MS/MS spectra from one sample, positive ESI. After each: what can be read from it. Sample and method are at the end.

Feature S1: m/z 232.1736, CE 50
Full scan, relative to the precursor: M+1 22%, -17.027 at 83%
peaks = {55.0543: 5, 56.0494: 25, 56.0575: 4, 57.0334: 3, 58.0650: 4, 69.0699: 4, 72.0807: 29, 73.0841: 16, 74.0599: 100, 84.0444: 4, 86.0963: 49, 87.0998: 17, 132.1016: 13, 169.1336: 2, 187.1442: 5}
[M+H]+ of C11H22N2O3; a weak lead is H-Ile-Val-OH, CCC(C)C(N)C(=O)NC(C(=O)O)C(C)C or something close to it. Class: Carboxylic acids and derivatives. The selected precursor is its M+1 isotope peak. RT = 6.5 min

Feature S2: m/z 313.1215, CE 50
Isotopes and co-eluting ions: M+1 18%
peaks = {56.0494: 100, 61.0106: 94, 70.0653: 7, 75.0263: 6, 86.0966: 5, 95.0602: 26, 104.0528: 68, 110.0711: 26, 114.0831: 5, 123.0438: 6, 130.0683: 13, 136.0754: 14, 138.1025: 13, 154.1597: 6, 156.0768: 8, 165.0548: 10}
Peaks explained: 61.0106 C2H5S+, 56.0494 C3H6N+. [M+H]+ of C14H20N2O4S; probably Methionyl-tyrosine, CSCCC(N)C(=O)NC(Cc1ccc(O)cc1)C(=O)O or a near isomer. Class: Carboxylic acids and derivatives. RT = 6.5 min.
Possible structures for C14H20N2O4S [M+H]+ (probability): Methionyl-tyrosine, CSCCC(N)C(=O)NC(Cc1ccc(O)cc1)C(=O)O 74%; CSCCC(N)C(=O)Oc1ccc(CC(N)C(=O)O)cc1 4%; other 22%

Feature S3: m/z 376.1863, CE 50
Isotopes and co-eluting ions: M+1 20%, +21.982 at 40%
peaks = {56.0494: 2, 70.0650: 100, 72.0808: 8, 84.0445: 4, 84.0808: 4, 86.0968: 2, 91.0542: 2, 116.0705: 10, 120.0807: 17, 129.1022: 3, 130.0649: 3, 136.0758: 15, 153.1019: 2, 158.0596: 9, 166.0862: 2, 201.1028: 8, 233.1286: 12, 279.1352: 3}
Peaks explained: 120.0807 C8H10N+, 70.0650 C4H8N+. [M+H]+ of C19H25N3O5; a weak lead is Pro-Tyr-Pro, O=C(NC(Cc1ccc(O)cc1)C(=O)N1CCCC1C(=O)O)C1CCCN1 or something close to it. RT = 6.5 min.
Possible structures for C19H25N3O5 [M+H]+ (probability): Pro-Tyr-Pro, O=C(NC(Cc1ccc(O)cc1)C(=O)N1CCCC1C(=O)O)C1CCCN1 24%; other 76%

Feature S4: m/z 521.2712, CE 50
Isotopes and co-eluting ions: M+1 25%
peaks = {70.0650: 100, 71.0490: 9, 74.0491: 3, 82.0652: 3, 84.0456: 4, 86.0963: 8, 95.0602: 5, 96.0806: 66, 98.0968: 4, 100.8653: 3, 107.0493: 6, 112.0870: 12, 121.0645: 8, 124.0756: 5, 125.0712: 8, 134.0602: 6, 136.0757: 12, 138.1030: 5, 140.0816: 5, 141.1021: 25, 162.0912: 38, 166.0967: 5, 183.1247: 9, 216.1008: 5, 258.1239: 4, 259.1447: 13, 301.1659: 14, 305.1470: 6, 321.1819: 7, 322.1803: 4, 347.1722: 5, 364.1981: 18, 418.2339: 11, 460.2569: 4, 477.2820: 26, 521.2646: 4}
Neutral losses: CO2 to 477.2820. Small ions: 141.1021 C7H13N2O+, 136.0757 C8H10NO+, 112.0870 C5H10N3+, 96.0806 C6H10N+, 70.0650 C4H8N+. Possible markers: 70.0650 (proline immonium). Formula candidates: C24H37N6O7+ (92% of fragment height). RT = 6.5 min

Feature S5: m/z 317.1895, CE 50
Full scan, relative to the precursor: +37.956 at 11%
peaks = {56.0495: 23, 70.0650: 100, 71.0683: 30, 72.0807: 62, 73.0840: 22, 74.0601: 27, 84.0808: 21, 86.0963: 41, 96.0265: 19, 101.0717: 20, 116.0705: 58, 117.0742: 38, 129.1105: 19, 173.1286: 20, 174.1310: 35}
Likely formula C14H25N3O5 ([M+H]+, ion C14H26N3O5+). The selected precursor is its M+1 isotope peak. RT = 6.6 min

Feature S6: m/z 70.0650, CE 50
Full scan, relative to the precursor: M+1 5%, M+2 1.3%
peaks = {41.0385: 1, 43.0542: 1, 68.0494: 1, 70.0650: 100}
Neutral losses: HCN to 43.0542. Composition C4H8N+; not identified further. RT = 6.5 min

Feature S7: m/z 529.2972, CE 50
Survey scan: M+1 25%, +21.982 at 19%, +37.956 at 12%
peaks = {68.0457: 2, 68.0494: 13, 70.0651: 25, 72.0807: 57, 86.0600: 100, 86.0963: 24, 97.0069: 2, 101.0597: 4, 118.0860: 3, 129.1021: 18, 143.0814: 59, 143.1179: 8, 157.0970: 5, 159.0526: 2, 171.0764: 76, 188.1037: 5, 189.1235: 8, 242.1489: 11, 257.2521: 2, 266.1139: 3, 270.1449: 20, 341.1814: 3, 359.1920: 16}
Fragments: 171.0764 C7H11N2O3+, 143.0814 C6H11N2O2+, 86.0600 C4H8NO+. Likely formula C23H40N6O8 ([M+H]+, ion C23H41N6O8+). RT = 6.6 min

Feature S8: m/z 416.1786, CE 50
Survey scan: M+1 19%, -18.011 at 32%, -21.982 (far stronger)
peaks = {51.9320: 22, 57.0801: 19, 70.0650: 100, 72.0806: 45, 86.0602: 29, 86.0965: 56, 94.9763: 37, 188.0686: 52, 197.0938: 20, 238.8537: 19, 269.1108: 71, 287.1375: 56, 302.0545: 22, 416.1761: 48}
Peaks explained: 269.1108 C10H18N2NaO5+, 188.0686 C9H11NNaO2+, 86.0965 C5H12N+, 70.0650 C4H8N+. [M+Na]+ of C19H27N3O6; probably Glu-Val-Phe, CC(C)C(NC(=O)C(N)CCC(=O)O)C(=O)NC(Cc1ccccc1)C(=O)O or a near isomer. RT = 6.6 min.
Possible structures for C19H27N3O6 [M+Na]+ (probability): Glu-Val-Phe, CC(C)C(NC(=O)C(N)CCC(=O)O)C(=O)NC(Cc1ccccc1)C(=O)O 75%; other 25%

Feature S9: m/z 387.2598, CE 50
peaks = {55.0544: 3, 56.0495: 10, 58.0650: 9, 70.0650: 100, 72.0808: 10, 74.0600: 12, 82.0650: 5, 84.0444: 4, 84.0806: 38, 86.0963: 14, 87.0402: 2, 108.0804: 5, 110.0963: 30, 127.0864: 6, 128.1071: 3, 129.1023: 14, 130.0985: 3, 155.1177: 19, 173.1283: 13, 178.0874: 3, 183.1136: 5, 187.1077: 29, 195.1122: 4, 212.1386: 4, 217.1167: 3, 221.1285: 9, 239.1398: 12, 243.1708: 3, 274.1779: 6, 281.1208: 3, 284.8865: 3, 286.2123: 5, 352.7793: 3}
Main product ions: 110.0963 C7H12N+, 84.0806 C5H10N+, 70.0650 C4H8N+. Tentative composition C18H35N4O5+. The spectrum may be mixed. RT = 6.5 min

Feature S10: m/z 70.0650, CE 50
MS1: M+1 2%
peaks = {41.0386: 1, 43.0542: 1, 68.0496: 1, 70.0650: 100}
Neutral losses: HCN to 43.0542. Peaks explained: 43.0542 C3H7+, 41.0386 C3H5+. Composition C4H8N+; not identified further. RT = 6.6 min

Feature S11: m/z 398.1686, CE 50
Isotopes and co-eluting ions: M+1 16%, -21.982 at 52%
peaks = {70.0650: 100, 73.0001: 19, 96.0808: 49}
[M+K]+ of C16H29N3O6; a weak lead is Glu-Ile-Val, CCC(C)C(NC(=O)C(N)CCC(=O)O)C(=O)NC(C(=O)O)C(C)C or something close to it. This ion alone may not settle the call. RT = 6.5 min

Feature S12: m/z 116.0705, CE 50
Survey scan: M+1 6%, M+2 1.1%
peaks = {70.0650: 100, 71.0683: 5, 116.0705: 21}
Neutral losses: CH2O2 to 70.0650. Composition C5H10NO2+; not identified further. Possibly formed in the source. RT = 6.5 min

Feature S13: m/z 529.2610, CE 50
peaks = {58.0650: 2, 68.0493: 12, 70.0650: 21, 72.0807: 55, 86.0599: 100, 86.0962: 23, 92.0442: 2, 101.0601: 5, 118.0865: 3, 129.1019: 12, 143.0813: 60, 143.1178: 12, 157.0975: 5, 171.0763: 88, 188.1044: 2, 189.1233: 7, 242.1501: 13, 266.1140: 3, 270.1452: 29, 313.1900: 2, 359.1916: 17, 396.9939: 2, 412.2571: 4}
Main product ions: 171.0763 C7H11N2O3+, 143.0813 C6H11N2O2+, 86.0599 C4H8NO+, 72.0807 C4H10N+. Likely formula C22H36N6O9 ([M+H]+, ion C22H37N6O9+). The spectrum may be mixed. RT = 6.6 min

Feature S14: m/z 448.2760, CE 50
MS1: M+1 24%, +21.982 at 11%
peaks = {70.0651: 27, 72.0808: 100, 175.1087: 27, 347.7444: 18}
Tentative composition C19H38N5O7+. This scan alone may not settle the call. RT = 6.6 min

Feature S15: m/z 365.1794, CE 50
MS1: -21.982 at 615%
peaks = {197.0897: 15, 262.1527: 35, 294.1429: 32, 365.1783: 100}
Fragment formulas: 294.1429 C12H21N3NaO4+, 262.1527 C12H21N3NaO2+, 197.0897 C7H14N2NaO3+. Tentative composition C15H26N4NaO5+. RT = 6.5 min

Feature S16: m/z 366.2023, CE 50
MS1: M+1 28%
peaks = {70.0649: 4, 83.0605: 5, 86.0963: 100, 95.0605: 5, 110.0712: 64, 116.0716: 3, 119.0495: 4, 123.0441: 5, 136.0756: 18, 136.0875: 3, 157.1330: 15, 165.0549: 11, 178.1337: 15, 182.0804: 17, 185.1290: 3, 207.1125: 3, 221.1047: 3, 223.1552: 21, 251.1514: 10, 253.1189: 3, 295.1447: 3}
Fragment formulas: 136.0756 C8H10NO+, 110.0712 C5H8N3+, 86.0963 C5H12N+. [M+H]+ of C18H27N3O5; a weak lead is Ile-Ala-Tyr, CCC(C)C(N)C(=O)NC(C)C(=O)NC(Cc1ccc(O)cc1)C(=O)O or something close to it. RT = 6.5 min.
Possible structures for C18H27N3O5 [M+H]+ (probability): Leu-Ala-Tyr, CC(C)CC(N)C(=O)NC(C)C(=O)NC(Cc1ccc(O)cc1)C(=O)O 16%; Ile-Ala-Tyr, CCC(C)C(N)C(=O)NC(C)C(=O)NC(Cc1ccc(O)cc1)C(=O)O 10%; other 74%

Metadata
Sample origin: Escherichia coli
Acquired on: Thermo Orbitrap Exploris 240
This injection: time: 2 h; strain: clinical isolate; material: culture supernatant; dose: 4x MIC
Data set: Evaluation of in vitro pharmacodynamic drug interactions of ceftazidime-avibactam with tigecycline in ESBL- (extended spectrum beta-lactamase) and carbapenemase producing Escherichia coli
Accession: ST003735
